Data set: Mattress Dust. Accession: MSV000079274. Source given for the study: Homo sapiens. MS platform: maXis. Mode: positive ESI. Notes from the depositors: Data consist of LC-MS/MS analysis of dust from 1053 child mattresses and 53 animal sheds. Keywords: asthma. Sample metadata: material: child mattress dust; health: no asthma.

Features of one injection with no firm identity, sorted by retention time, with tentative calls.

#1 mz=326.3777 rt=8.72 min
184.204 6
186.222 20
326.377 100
[M]+ of C22H48N; a weak lead is Didecyl-dimethylammonium, CCCCCCCCCC[N+](C)(C)CCCCCCCCCC or something close to it. Likely class: Organonitrogen compounds. This scan alone may not settle the call. (p = 0.67).
Candidates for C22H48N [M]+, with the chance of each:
  Didecyl-dimethylammonium, CCCCCCCCCC[N+](C)(C)CCCCCCCCCC (67%)
  other (33%)

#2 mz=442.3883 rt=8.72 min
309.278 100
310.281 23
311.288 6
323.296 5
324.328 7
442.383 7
Ion formula probably C26H52NO4+. This scan alone may not settle the call. (p = 0.87)

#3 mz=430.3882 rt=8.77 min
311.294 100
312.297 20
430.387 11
[M]+ of C25H52NO4; a weak lead is bis(2-hydroxyethyl)-methyl-(2-octadecanoyloxyethyl)azanium, CCCCCCCCCCCCCCCCCC(=O)OCC[N+](C)(CCO)CCO or something close to it. (p = 0.62).
Candidates, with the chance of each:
  bis(2-hydroxyethyl)-methyl-(2-octadecanoyloxyethyl)azanium, CCCCCCCCCCCCCCCCCC(=O)OCC[N+](C)(CCO)CCO as [M]+ (62%)
  2-(2-prop-2-enoxyethoxy)ethyl octadecanoate, C=CCOCCOCCOC(=O)CCCCCCCCCCCCCCCCC as [M+NH4]+ (4%)
  2-[2-[2-(methylamino)ethoxy]ethoxy]ethyl octadecanoate, CCCCCCCCCCCCCCCCCC(=O)OCCOCCOCCNC as [M+H]+ (3%)
  other (31%)

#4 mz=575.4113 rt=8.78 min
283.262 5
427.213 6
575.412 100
Ion formula C29H60NaO9+; adduct and structure open. Another ion of the same compound would help confirm this.

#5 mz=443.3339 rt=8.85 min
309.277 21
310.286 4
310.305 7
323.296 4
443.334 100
Likely formula C23H48O6 ([M+Na]+, ion C23H48NaO6+). Another ion of the same compound would help confirm this. (p = 0.73)

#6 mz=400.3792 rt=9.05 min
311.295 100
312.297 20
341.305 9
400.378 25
Fragments: 341.305 C21H41O3+, 311.295 C20H39O2+. [M]+ of C24H50NO3; a weak lead is 2-hydroxyethyl-dimethyl-(2-octadecanoyloxyethyl)azanium, CCCCCCCCCCCCCCCCCC(=O)OCC[N+](C)(C)CCO or something close to it. (p = 0.59).
Candidates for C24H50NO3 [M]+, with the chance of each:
  2-hydroxyethyl-dimethyl-(2-octadecanoyloxyethyl)azanium, CCCCCCCCCCCCCCCCCC(=O)OCC[N+](C)(C)CCO (59%)
  other (41%)

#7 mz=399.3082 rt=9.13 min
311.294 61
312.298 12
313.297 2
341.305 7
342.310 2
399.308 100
[M+Na]+ of C21H44O5; a weak lead is 2-[2-[2-(2-tridecan-7-yloxyethoxy)ethoxy]ethoxy]ethanol, CCCCCCC(CCCCCC)OCCOCCOCCOCCO or something close to it. Likely class: Organooxygen compounds. Another ion of the same compound would help confirm this. (p = 0.51)

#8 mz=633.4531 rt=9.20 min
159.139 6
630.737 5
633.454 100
Likely formula C32H66O10 ([M+Na]+, ion C32H66NaO10+). Likely class: Organooxygen compounds. Another ion of the same compound would help confirm this. (p = 0.72)

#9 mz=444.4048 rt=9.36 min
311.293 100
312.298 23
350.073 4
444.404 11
Ion formula probably C26H54NO4+. (p = 0.68).
Candidates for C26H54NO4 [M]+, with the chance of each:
  CCCCCCCCCCCCCCCCCC(=O)OCC[N+](C)(C)CCOCCO (in silico) (11%)
  other (89%)

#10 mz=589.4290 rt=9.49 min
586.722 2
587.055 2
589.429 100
Ion formula probably C32H61O9+. This scan alone may not settle the call.

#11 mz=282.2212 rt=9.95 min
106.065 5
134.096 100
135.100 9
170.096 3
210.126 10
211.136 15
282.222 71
Assigned ions: 210.126 C15H16N+, 134.096 C9H12N+. [M+H]+ of C20H27N; best candidate, uncertain: N-phenyl-4-(2,4,4-trimethylpentan-2-yl)aniline, CC(C)(C)CC(C)(C)c1ccc(Nc2ccccc2)cc1. Likely class: Benzene and substituted derivatives. (p = 0.58).
Candidates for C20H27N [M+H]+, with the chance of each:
  N-phenyl-4-(2,4,4-trimethylpentan-2-yl)aniline, CC(C)(C)CC(C)(C)c1ccc(Nc2ccccc2)cc1 (58%)
  DBDPA, CC(C)(C)c1ccc(Nc2ccc(C(C)(C)C)cc2)cc1 (10%)
  4-(2-methylheptan-2-yl)-N-phenylaniline, CCCCCC(C)(C)c1ccc(Nc2ccccc2)cc1 (6%)
  other (26%)

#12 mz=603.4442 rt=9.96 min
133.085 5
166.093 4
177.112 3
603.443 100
Likely formula C31H64O9 ([M+Na]+, ion C31H64NaO9+). This scan alone may not settle the call. (p = 0.77).
Candidates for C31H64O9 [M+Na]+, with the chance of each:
  CCCCCCCCCCCCCOCCOCCOCCOCCOCCOCCOCCOCCOCC (12%)
  CCCCCCCCCCCCCCCOCCOCCOCCOCCOCCOCCOCCOCCO (4%)
  CCCCCCCCCCCCOCC(C)OCC(C)OCC(C)OCCOCCOCCOCCOCCO (3%)
  other (81%)

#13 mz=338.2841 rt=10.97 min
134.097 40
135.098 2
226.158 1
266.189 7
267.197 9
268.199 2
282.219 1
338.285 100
Fragments: 266.189 C19H24N+, 134.097 C9H12N+. Likely CC(C)(C)CC(C)(C)c1ccc(Nc2ccc(C(C)(C)C)cc2)cc1 (C24H35N, [M+H]+). Likely class: Benzene and substituted derivatives. (p = 0.75).
Candidates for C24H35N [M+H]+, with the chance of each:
  CC(C)(C)CC(C)(C)c1ccc(Nc2ccc(C(C)(C)C)cc2)cc1 (75%)
  other (25%)

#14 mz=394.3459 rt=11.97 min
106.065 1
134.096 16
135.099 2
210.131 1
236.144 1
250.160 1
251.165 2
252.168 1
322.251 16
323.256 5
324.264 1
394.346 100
Peaks explained: 322.251 C23H32N+, 134.096 C9H12N+, 106.065 C7H8N+. [M+H]+ of C28H43N; best candidate, uncertain: DODPA, CC(C)(C)CC(C)(C)c1ccc(Nc2ccc(C(C)(C)CC(C)(C)C)cc2)cc1. Likely class: Benzene and substituted derivatives. (p = 0.69).
Candidates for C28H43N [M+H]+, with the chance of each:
  DODPA, CC(C)(C)CC(C)(C)c1ccc(Nc2ccc(C(C)(C)CC(C)(C)C)cc2)cc1 (69%)
  CCCCCC(C)(C)c1ccc(Nc2ccc(C(C)(C)CCCCC)cc2)cc1 (12%)
  CCC(C)(C)C(C)(C)c1ccc(Nc2ccc(C(C)(C)C(C)(C)CC)cc2)cc1 (4%)
  other (15%)

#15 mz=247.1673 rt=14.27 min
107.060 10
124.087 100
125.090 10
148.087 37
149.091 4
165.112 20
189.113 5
Ion formula probably C12H19N6+. (p = 0.74)
